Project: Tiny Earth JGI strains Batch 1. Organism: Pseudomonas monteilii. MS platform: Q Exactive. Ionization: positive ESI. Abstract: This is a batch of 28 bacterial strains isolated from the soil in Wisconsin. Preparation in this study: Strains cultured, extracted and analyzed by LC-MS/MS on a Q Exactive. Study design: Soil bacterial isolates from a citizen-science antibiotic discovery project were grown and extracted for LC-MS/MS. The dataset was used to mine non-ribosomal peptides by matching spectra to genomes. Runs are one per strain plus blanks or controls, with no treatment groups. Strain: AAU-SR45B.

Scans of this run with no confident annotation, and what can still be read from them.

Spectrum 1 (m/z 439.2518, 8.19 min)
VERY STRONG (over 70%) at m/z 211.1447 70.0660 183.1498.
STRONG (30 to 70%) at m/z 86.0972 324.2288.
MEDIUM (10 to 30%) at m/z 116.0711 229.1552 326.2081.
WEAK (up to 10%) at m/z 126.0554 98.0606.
Fragments with one fitting formula: 116.0711 C5H10NO2+, 86.0972 C5H12N+. Formula: undetermined. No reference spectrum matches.

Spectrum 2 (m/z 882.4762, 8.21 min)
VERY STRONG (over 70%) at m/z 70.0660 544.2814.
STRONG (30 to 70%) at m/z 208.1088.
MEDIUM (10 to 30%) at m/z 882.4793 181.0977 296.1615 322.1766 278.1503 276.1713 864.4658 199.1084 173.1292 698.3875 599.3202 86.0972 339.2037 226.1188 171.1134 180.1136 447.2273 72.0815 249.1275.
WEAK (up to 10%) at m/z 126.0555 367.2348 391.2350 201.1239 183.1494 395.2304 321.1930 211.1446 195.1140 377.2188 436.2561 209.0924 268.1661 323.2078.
Mass differences fit H2O to 864.4658. Fragments with one fitting formula: 173.1292 C8H17N2O2+, 171.1134 C8H15N2O2+, 126.0555 C6H8NO2+, 86.0972 C5H12N+, 72.0815 C4H10N+. Formula: undetermined. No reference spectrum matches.

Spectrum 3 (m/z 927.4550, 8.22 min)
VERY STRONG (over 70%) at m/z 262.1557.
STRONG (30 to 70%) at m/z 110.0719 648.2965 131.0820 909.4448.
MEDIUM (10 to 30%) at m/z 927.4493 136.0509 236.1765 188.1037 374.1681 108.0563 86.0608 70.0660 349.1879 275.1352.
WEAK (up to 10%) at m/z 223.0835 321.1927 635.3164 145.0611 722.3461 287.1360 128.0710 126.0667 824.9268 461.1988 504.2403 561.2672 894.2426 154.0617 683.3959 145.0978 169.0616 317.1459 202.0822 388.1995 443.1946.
Mass differences fit H2O to 909.4448. Fragments with one fitting formula: 145.0611 C5H9N2O3+, 131.0820 C5H11N2O2+, 128.0710 C6H10NO2+, 110.0719 C5H8N3+, 108.0563 C5H6N3+. Formula: undetermined. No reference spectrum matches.

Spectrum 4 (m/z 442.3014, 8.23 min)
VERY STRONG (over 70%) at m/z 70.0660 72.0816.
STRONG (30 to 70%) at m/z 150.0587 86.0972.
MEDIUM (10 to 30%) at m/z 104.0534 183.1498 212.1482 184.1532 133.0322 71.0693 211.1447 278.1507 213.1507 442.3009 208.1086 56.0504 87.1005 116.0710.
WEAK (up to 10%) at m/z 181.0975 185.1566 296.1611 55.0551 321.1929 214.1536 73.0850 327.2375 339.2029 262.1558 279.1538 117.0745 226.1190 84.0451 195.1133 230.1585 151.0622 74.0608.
Fragments with one fitting formula: 116.0710 C5H10NO2+, 86.0972 C5H12N+. Formula: undetermined. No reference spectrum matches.

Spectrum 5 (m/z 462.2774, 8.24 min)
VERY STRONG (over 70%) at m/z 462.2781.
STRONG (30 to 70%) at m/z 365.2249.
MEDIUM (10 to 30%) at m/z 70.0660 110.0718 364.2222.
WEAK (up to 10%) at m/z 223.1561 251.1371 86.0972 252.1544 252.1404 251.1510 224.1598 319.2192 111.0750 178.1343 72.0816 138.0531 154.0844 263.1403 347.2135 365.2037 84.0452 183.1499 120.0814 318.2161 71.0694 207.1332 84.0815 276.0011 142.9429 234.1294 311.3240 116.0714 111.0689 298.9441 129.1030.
Fragments with one fitting formula: 110.0718 C5H8N3+, 86.0972 C5H12N+. Formula: undetermined. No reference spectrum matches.

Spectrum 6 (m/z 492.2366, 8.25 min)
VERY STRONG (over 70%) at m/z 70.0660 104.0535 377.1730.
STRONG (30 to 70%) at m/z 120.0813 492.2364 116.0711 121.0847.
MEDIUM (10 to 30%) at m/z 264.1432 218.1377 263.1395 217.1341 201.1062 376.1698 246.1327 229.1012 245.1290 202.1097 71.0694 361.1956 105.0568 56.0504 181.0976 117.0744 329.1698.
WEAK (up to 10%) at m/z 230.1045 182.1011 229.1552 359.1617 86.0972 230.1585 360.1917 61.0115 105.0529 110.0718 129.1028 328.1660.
Fragments with one fitting formula: 120.0813 C8H10N+, 116.0711 C5H10NO2+, 86.0972 C5H12N+. Formula: undetermined. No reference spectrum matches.

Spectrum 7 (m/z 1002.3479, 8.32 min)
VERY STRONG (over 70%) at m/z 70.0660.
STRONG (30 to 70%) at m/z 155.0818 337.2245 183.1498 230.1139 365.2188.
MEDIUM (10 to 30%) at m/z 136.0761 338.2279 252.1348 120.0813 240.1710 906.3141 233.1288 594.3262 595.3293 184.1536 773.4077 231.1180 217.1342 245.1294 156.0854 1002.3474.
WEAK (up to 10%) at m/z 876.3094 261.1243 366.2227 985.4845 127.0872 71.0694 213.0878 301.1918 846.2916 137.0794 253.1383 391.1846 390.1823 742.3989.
Fragments with one fitting formula: 155.0818 C7H11N2O2+, 136.0761 C8H10NO+, 127.0872 C6H11N2O+, 120.0813 C8H10N+. Formula: undetermined. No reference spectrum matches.

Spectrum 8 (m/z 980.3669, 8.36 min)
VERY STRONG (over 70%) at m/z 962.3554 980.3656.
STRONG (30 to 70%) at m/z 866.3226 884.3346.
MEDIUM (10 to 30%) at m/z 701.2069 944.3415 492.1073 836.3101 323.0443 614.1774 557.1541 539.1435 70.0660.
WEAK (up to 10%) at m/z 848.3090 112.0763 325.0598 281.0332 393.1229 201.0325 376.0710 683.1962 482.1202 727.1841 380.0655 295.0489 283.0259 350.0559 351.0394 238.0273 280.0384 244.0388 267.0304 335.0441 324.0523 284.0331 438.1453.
Mass differences fit H2O to 962.3554. Fragments with one fitting formula: 112.0763 C6H10NO+. Formula: undetermined. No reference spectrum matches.
